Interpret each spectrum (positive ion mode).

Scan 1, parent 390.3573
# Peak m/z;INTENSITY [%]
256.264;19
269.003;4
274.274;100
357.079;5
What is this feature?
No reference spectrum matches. Tentative formulas, best first: C22H48NO4+ (score 0.28, explains 44%). Retention time: 18.7 min.

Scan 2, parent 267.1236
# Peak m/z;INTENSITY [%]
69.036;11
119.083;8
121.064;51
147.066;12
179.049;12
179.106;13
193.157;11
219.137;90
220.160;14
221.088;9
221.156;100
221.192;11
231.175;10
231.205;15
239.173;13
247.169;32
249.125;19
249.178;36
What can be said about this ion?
Main product ions: 179.106 C11H15O2+, 179.049 C13H7O+, 147.066 C6H11O4+, 121.064 C8H9O+. Ion formula probably C14H19O5+. Retention time: 19.3 min.

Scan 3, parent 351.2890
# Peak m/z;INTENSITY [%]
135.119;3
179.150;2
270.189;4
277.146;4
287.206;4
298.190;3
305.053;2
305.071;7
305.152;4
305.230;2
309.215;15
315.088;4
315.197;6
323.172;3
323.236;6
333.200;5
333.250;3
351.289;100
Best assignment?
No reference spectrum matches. No confident formula. Retention time: 18.7 min.

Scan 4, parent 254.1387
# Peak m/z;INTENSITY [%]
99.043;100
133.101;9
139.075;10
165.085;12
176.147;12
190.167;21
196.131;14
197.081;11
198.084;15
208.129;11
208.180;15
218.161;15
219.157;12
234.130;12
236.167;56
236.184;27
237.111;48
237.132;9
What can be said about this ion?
Fragment formulas: 237.111 C13H17O4+, 197.081 C10H13O4+, 99.043 C5H7O2+. The ion is C13H20NO4+. Retention time: 18.8 min.

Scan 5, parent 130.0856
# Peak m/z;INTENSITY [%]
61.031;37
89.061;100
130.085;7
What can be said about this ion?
Ion formula probably C6H12NO2+. A better scan would help confirm this. Much of the strong signal is not assigned to this ion. Retention time: 19.4 min.

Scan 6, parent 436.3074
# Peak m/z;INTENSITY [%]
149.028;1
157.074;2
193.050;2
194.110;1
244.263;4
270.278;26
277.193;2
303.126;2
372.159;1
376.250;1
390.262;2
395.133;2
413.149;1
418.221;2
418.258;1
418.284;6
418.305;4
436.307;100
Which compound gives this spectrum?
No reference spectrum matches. Tentative formulas, best first: C25H42NO5+ (score 0.36, explains 50%). Retention time: 19.6 min.

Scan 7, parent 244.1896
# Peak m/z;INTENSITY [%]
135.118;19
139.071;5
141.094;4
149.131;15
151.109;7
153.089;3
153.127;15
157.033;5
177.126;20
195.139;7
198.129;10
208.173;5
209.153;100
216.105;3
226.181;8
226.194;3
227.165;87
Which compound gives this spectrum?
Likely Methyl dihydrojasmonate, CCCCCC1C(=O)CCC1CC(=O)OC (C13H22O3, [M+NH4]+). Confidence 0.71. Retention time: 19.7 min.
Candidates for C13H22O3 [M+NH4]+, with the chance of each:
Methyl dihydrojasmonate, CCCCCC1C(=O)CCC1CC(=O)OC (0.71)
methyl 2-(3-oxo-1-pentylcyclopentyl)acetate, CCCCCC1(CC(=O)OC)CCC(=O)C1 (0.04)
methyl 2-(5-tert-butyl-2-oxocyclohexyl)acetate, COC(=O)CC1CC(C(C)(C)C)CCC1=O (0.03)
methyl (3S)-3-[(1S)-2-oxocyclopentyl]heptanoate, CCCCC(CC(=O)OC)C1CCCC1=O (0.03)
none of these (0.19)

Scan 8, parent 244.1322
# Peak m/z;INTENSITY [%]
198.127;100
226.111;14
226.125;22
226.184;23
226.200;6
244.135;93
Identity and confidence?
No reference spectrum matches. Tentative formulas, best first: C15H18NO2+ (score 0.92, explains 48%). If right, neutral C15H17NO2, [M+H]+. Assuming C15H18NO2+: assigned ions: 226.125 C15H16NO+, 198.127 C14H16N+. Losses from the precursor: CH2O2 to 198.127. Retention time: 18.7 min.

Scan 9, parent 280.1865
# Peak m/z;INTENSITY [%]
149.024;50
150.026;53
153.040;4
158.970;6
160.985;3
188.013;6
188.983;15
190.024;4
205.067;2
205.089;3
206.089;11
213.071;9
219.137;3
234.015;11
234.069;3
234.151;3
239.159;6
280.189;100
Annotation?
The ion is C14H27NNaO3+. Another ion of the same compound would help confirm this. Retention time: 18.8 min.

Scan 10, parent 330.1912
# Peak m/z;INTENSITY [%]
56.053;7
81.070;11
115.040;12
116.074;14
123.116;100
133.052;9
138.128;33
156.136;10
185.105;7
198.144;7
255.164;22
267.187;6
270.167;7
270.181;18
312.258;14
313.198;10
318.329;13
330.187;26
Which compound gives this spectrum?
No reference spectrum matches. Tentative formulas, best first: C16H28NO6+ (score 0.35, explains 45%). Low-mass fragments fit 138.128 C9H16N+, 115.040 C5H7O3+. Retention time: 18.9 min.

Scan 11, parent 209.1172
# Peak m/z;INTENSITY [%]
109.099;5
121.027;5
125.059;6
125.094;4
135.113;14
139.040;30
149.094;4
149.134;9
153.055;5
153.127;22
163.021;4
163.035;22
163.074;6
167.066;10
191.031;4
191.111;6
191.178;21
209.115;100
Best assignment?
Fragments: 153.127 C10H17O+, 139.040 C7H7O3+, 125.059 C7H9O2+. Ion C12H17O3+, likely [M+H]+ of C12H16O3; structure open. Retention time: 18.6 min.

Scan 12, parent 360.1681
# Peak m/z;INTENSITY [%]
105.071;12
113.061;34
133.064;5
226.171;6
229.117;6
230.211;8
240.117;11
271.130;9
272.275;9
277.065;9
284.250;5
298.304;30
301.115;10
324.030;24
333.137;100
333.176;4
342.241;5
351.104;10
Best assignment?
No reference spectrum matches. No confident formula. Low-mass fragments fit 113.061 C6H9O2+, 105.071 C8H9+. Retention time: 18.8 min.

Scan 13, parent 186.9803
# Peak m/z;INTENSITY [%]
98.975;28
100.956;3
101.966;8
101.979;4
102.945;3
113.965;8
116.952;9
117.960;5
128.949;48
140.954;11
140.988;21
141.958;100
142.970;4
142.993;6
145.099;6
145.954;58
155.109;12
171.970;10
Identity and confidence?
Likely inorganic or metal-containing ion. Confidence 0.80. Retention time: 19.6 min.

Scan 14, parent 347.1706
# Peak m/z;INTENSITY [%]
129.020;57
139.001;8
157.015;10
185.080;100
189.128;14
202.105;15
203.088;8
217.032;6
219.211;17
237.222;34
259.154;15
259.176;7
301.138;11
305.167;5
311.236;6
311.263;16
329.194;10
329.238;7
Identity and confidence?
Peaks explained: 259.154 C13H23O5+, 189.128 C13H17O+, 185.080 C9H13O4+. Ion formula probably C16H27O8+. Retention time: 19.3 min.

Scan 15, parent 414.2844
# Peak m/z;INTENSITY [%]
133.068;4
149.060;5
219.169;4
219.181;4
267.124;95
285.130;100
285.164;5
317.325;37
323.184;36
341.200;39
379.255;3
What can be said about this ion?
Ion formula probably C22H40NO6+. Another ion of the same compound would help confirm this. Much of the strong signal is not assigned to this ion. Retention time: 18.9 min.

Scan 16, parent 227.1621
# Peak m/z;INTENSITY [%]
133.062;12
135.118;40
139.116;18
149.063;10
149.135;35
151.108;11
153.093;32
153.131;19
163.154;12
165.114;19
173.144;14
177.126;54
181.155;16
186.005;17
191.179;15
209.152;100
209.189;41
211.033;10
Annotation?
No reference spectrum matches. No confident formula. Losses from the precursor: H2O to 209.152. Retention time: 19.2 min.

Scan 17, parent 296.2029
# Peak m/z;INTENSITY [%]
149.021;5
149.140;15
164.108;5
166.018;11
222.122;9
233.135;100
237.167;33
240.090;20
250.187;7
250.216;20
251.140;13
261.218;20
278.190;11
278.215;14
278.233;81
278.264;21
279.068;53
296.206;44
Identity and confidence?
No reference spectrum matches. No confident formula. Low-mass fragments fit 164.108 C10H14NO+, 149.140 C5H17N4O+. Retention time: 19.4 min.

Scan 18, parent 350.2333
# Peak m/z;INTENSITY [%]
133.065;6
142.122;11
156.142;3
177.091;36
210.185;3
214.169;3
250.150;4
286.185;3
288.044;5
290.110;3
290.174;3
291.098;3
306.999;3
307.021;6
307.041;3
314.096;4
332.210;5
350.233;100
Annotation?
Main product ions: 177.091 C11H13O2+, 142.122 C8H16NO+, 133.065 C9H9O+. Ion C20H32NO4+, likely [M+H]+ of C20H31NO4; structure open. Confidence 0.90. Retention time: 19.5 min.

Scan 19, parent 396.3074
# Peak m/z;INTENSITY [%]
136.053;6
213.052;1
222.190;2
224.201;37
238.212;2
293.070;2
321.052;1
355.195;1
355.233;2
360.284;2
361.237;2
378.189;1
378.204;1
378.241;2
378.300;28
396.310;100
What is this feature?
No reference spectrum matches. No confident formula. Retention time: 18.6 min.

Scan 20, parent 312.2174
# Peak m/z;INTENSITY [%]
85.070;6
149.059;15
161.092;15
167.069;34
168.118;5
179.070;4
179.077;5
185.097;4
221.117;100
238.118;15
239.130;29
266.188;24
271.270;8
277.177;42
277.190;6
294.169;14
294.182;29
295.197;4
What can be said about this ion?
Main product ions: 239.130 C13H19O4+, 149.059 C9H9O2+. Ion formula probably C17H30NO4+. Retention time: 18.8 min.

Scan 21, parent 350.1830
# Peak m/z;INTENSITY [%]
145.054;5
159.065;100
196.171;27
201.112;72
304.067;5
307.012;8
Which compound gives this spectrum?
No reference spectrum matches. Tentative formulas, best first: C15H28NO8+ (score 0.09, explains 69%). Retention time: 18.8 min.

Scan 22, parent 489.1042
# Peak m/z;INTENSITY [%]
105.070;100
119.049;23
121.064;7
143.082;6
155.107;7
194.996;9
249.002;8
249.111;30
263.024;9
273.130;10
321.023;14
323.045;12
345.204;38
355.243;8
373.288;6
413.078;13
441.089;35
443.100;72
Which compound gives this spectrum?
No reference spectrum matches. No confident formula. Losses from the precursor: CH2O2 to 443.100. Low-mass fragments fit 105.070 C8H9+. Retention time: 18.8 min.

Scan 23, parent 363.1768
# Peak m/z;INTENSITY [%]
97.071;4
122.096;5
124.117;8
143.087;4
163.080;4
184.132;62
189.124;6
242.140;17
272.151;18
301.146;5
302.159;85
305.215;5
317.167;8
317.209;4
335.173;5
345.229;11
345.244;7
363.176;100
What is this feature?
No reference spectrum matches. Tentative formulas, best first: C15H27N2O8+ (score 0.15, explains 58%). Retention time: 19.2 min.

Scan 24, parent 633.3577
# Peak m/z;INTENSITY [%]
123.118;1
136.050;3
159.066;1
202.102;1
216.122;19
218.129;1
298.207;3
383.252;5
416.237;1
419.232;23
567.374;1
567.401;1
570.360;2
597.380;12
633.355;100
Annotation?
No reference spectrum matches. No confident formula. Losses from the precursor: HCl to 597.380. Low-mass fragments fit 123.118 C9H15+. Retention time: 18.8 min.

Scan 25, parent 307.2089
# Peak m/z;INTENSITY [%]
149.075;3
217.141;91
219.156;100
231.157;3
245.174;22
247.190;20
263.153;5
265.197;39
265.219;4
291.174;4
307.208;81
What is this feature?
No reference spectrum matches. No confident formula. Losses from the precursor: C2H2O to 265.197, C2H4O2 to 247.190. Retention time: 19.4 min.

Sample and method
Source: Aspergillus sydowii
Mass spectrometer: TripleTOF 5600
Material: culture supernatant
Treatment: 1 M NaCl (optimal)
Method: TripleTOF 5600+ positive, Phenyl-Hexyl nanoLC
Strain: EXF-12860
Time: 4 days
Study: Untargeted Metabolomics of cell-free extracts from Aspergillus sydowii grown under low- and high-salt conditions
Tags: untargeted metabolomics, exometabolome, aspergillus
